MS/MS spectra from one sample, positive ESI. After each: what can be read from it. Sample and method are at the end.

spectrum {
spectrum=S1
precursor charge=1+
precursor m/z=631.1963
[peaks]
70.029 | 999 (C3H4NO+)
146.060 | 817 (C9H8NO+)
174.055 | 877 (C10H8NO2+)
188.071 | 492 (C11H10NO2+)
192.065 | 267 (C10H10NO3+)
216.065 | 802 (C12H10NO3+)
261.087 | 643 (C13H13N2O4+)
289.081 | 577 (C14H13N2O5+)
307.092 | 947 (C14H15N2O6+)
349.104 | 279 (C16H17N2O7+)
}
[M+H]+ of C26H34N2O16; a weak lead is O=C(O)CC(NC(=O)CC1C(=O)N(C2OC(CO)C(OC3OC(CO)C(O)C(O)C3O)C(O)C2O)c2ccccc21)C(=O)O or something close to it. Estimated probability 0.51. Retention time: 130 s.
Possible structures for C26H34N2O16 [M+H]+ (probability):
- O=C(O)CC(NC(=O)CC1C(=O)N(C2OC(CO)C(OC3OC(CO)C(O)C(O)C3O)C(O)C2O)c2ccccc21)C(=O)O 35%
- none of these 65%

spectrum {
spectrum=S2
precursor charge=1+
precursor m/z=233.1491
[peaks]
56.050 | 56 (C3H6N+)
74.060 | 999 (C3H8NO+)
86.096 | 203 (C5H12N+)
132.102 | 366 (C6H14NO2+)
151.977 | 61
164.985 | 56
186.091 | 156
187.144 | 265 (C9H19N2O2+ (CH2O2 lost))
192.980 | 57
233.149 | 82 (C10H21N2O4+ precursor)
}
C10H21N2O4+; most likely C10H20N2O4 as [M+H]+. No structure assigned. Estimated probability 0.96. Retention time: 140 s.
Possible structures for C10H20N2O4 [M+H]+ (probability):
- Threonylleucine, CC(C)CC(NC(=O)C(N)C(C)O)C(=O)O 30%
- Thr-Ile, CCC(C)C(NC(=O)C(N)C(C)O)C(=O)O 10%
- none of these 60%

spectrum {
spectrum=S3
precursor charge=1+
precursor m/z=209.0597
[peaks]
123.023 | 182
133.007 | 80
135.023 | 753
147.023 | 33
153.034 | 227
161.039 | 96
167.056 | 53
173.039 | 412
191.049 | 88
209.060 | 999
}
Precursor loses H2O to 191.049, 2 H2O to 173.039. Formula: undetermined. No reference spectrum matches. Retention time: 130 s.

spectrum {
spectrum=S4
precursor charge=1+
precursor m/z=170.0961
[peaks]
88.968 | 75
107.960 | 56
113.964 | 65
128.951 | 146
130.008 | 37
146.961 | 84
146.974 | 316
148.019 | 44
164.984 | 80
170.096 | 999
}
Tentative composition C12H12N+. Retention time: 133 s.

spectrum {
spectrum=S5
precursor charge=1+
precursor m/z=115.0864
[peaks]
56.050 | 30 (C3H6N+ (C2H5NO lost))
58.065 | 201 (C3H8N+ (C2H3NO lost))
87.092 | 139 (C4H11N2+ (CO lost))
115.087 | 999 (C5H11N2O+ precursor)
}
[M+H]+ of C5H10N2O; best candidate, uncertain: 1,3-Dimethyl-2-imidazolidinone, CN1CCN(C)C1=O. Estimated probability 0.68. Retention time: 135 s.
Possible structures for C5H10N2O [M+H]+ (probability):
- 1,3-Dimethyl-2-imidazolidinone, CN1CCN(C)C1=O 68%
- 1-methylpiperazin-2-one, CN1CCNCC1=O 7%
- none of these 25%

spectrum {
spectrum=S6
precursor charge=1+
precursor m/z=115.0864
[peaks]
56.050 | 28 (C3H6N+ (C2H5NO lost))
58.065 | 209 (C3H8N+ (C2H3NO lost))
87.092 | 139 (C4H11N2+ (CO lost))
115.087 | 999 (C5H11N2O+ precursor)
}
[M+H]+ of C5H10N2O; best candidate, uncertain: 1,3-Dimethyl-2-imidazolidinone, CN1CCN(C)C1=O. Estimated probability 0.68. Retention time: 140 s.
Possible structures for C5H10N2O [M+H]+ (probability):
- 1,3-Dimethyl-2-imidazolidinone, CN1CCN(C)C1=O 68%
- 1-methylpiperazin-2-one, CN1CCNCC1=O 7%
- none of these 25%

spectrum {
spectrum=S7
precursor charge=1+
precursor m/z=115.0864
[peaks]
56.050 | 28 (C3H6N+ (C2H5NO lost))
58.065 | 211 (C3H8N+ (C2H3NO lost))
87.092 | 135 (C4H11N2+ (CO lost))
115.087 | 999 (C5H11N2O+ precursor)
}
[M+H]+ of C5H10N2O; best candidate, uncertain: 1,3-Dimethyl-2-imidazolidinone, CN1CCN(C)C1=O. Estimated probability 0.68. Retention time: 129 s.
Possible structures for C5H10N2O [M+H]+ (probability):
- 1,3-Dimethyl-2-imidazolidinone, CN1CCN(C)C1=O 68%
- 1-methylpiperazin-2-one, CN1CCNCC1=O 7%
- none of these 25%

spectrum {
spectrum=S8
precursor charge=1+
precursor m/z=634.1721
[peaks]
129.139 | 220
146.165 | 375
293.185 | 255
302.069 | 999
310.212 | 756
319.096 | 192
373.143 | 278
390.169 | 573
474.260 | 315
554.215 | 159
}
Fragments with one fitting formula: 146.165 C7H20N3+, 129.139 C7H17N2+. Formula: undetermined. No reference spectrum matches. Retention time: 123 s.

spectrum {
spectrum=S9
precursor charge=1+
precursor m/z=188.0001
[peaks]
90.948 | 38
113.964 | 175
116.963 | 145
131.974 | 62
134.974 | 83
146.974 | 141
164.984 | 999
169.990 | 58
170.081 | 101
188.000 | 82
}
Reads as inorganic or metal-containing ion. Estimated probability 0.80. Retention time: 121 s.

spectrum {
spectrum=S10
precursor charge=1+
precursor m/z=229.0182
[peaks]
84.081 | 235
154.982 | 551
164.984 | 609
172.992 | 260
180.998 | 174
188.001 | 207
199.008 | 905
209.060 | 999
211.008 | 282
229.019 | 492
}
Probably not a sample metabolite as such: iron adduct ion, FeC5H17O4S+. This scan alone may not settle the call. Estimated probability 0.87. Retention time: 127 s.

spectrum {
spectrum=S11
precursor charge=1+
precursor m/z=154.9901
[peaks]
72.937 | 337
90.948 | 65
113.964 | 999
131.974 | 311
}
Reads as inorganic or metal-containing ion. Estimated probability 0.80. Retention time: 129 s.

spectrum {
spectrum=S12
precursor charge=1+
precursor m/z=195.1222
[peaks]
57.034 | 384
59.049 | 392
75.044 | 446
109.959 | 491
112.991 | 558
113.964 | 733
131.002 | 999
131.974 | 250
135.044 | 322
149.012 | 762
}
Tentative composition C8H19O5+. Much of the strong signal is not assigned to this ion. Retention time: 132 s.

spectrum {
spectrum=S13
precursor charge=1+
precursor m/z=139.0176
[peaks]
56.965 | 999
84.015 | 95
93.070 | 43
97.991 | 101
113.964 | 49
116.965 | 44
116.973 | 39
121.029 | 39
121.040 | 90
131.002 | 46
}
Probably not a sample metabolite as such: calcium adduct ion, CaC4H7N2O+. Estimated probability 0.92. Retention time: 132 s.

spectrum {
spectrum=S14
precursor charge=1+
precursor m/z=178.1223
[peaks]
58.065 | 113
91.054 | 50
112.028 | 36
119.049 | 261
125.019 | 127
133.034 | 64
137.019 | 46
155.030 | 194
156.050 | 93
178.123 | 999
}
Tentative composition C11H16NO+. Retention time: 133 s.

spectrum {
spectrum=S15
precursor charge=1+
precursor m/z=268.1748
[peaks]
75.044 | 124 (C3H7O2+)
93.055 | 130 (C3H9O3+)
107.049 | 67 (C7H7O+)
120.044 | 999
121.048 | 162
131.070 | 282 (C6H11O3+)
135.026 | 139
136.062 | 233
152.057 | 110
177.007 | 220
}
Tentative composition C11H26NO6+. The call may need more than this one scan. Estimated probability 0.77. Retention time: 134 s.

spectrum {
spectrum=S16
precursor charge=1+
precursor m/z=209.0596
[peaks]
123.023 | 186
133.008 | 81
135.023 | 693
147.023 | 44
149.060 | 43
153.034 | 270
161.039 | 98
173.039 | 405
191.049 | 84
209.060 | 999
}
Precursor loses H2O to 191.049, 2 H2O to 173.039. Formula candidates: C14H9O2+ 0.80. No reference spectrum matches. Retention time: 135 s.

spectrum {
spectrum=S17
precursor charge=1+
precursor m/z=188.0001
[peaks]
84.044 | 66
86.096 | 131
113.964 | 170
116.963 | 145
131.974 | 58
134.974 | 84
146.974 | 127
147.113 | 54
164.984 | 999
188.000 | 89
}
Reads as inorganic or metal-containing ion. Estimated probability 0.80. Retention time: 133 s.

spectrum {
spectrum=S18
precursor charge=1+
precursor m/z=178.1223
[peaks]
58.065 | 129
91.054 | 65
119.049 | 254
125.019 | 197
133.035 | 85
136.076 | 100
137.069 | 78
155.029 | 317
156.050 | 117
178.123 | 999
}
Tentative composition C11H16NO+. Retention time: 139 s.

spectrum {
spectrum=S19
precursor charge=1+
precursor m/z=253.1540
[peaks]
69.034 | 52 (C4H5O+)
72.081 | 409 (C4H10N+ from *CCCCN)
89.107 | 36
123.044 | 90 (C7H7O2+ from *Cc1ccc(O)c(O)c1)
164.042 | 40
165.055 | 159 (C9H9O3+ from *C(=O)CCc1ccc(O)c(O)c1)
236.128 | 999 (C13H18NO3+ (NH3 lost))
253.155 | 377 (C13H21N2O3+ precursor)
}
[M+H]+ of C13H20N2O3, probably N-(4-aminobutyl)-3-(3,4-dihydroxyphenyl)propanimidic acid, NCCCCNC(=O)CCc1ccc(O)c(O)c1. Class: Phenols. Estimated probability 0.76. Retention time: 134 s.
Possible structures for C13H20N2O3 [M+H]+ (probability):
- N-(4-aminobutyl)-3-(3,4-dihydroxyphenyl)propanimidic acid, NCCCCNC(=O)CCc1ccc(O)c(O)c1 76%
- none of these 24%

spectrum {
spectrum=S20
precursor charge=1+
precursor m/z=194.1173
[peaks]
58.065 | 120 (C3H8N+)
107.960 | 66
108.961 | 39
109.959 | 65
111.968 | 34
131.001 | 41
135.044 | 338 (C8H7O2+ (C3H9N lost))
149.012 | 40
164.985 | 92
194.118 | 999 (C11H16NO2+ precursor)
}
Tentative composition C11H16NO2+. Estimated probability 0.64. Retention time: 126 s.
Possible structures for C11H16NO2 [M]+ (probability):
- (4-carboxyphenyl)methyl-trimethylazanium, C[N+](C)(C)Cc1ccc(C(=O)O)cc1 30%
- (3-carboxyphenyl)methyl-trimethylazanium, C[N+](C)(C)Cc1cccc(C(=O)O)c1 20%
- none of these 50%

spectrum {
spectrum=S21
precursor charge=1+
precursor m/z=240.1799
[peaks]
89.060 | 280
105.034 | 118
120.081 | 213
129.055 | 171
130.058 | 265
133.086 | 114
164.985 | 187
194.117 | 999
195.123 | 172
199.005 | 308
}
The ion is C10H26NO5+. This scan alone may not settle the call. Much of the strong signal is not assigned to this ion. Retention time: 136 s.

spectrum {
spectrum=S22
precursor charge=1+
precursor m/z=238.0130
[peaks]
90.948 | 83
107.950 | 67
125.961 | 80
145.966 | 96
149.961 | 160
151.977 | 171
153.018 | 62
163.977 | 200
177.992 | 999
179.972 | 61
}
Reads as inorganic or metal-containing ion. Estimated probability 0.80. Retention time: 126 s.

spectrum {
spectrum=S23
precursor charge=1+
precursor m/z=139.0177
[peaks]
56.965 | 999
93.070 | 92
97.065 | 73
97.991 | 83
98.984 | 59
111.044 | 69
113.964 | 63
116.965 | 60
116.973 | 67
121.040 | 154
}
Probably not a sample metabolite as such: calcium adduct ion, CaC4H7N2O+. Estimated probability 0.92. Retention time: 127 s.

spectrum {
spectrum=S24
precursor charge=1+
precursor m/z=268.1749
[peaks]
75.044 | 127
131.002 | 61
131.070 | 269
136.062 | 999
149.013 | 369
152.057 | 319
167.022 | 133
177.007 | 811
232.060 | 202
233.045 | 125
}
Fragments with one fitting formula: 136.062 C5H6N5+, 75.044 C3H7O2+. Commonly read as 136.062 (protonated adenine), though other structures fit. Formula: undetermined. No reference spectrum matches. Retention time: 122 s.

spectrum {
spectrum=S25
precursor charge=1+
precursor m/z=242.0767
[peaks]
69.045 | 342 (C3H5N2+)
88.039 | 303 (C3H6NO2+)
110.071 | 76 (C5H8N3+)
128.034 | 120 (C5H6NO3+)
130.050 | 146 (C5H8NO3+)
156.029 | 429 (C6H6NO4+ (C3H6N2O lost))
156.077 | 110 (C6H10N3O2+ (C3H2O3 lost))
156.984 | 44
174.040 | 999 (C6H8NO5+ (C3H4N2 lost))
224.066 | 53 (C9H10N3O4+ (H2O lost))
}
C9H12N3O5+; most likely C9H11N3O5 as [M+H]+. No structure assigned. Estimated probability 0.84. Retention time: 123 s.

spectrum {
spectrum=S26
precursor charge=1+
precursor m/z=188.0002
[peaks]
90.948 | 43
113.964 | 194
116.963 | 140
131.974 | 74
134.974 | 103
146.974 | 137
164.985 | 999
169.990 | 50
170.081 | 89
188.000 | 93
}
Reads as inorganic or metal-containing ion. Estimated probability 0.80. Retention time: 127 s.

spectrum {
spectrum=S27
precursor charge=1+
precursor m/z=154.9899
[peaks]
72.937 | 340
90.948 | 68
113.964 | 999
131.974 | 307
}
Reads as inorganic or metal-containing ion. Estimated probability 0.80. Retention time: 135 s.

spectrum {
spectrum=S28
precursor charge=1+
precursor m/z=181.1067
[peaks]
56.965 | 258
57.034 | 577 (C3H5O+)
59.049 | 523 (C3H7O+)
71.049 | 824 (C4H7O+)
75.044 | 391 (C3H7O2+)
89.060 | 999 (C4H9O2+ (C3H8O3 lost))
139.924 | 307
145.008 | 238
163.018 | 737
163.039 | 494
}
C7H17O5+; most likely C7H16O5 as [M+H]+. No structure assigned. This scan alone may not settle the call. Estimated probability 0.77. Retention time: 136 s.

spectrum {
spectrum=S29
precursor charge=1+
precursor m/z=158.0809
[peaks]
70.065 | 779 (C4H8N+ pyrrolinium (proline/pyrrolidine immonium))
97.008 | 80
106.992 | 149
112.076 | 999 (C6H10NO+ (CH2O2 lost))
116.071 | 307 (C5H10NO2+ (C2H2O lost))
125.003 | 287
126.044 | 86
135.023 | 159
140.071 | 103 (C7H10NO2+ (H2O lost))
158.081 | 234 (C7H12NO3+ precursor)
}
[M+H]+ of C7H11NO3, probably N-acetylproline, CC(=O)N1CCCC1C(=O)O. Estimated probability 0.77. Retention time: 140 s.
Possible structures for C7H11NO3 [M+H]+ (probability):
- N-acetylproline, CC(=O)N1CCCC1C(=O)O 77%
- 2-acetamidopent-4-enoic acid, C=CCC(NC(C)=O)C(=O)O 3%
- none of these 20%

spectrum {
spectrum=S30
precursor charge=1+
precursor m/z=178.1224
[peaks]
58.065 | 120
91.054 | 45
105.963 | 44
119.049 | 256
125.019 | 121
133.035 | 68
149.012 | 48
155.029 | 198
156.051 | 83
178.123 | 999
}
Tentative composition C11H16NO+. Retention time: 127 s.

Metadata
Species: Ursus arctos
MS platform: Q Exactive
Study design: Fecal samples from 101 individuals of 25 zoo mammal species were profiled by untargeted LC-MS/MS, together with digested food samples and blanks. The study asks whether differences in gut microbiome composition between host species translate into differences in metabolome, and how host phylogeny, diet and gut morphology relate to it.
Method: LC-MS/MS, Q Exactive, DDA
Extract: 50% methanol
Material: feces
Dataset: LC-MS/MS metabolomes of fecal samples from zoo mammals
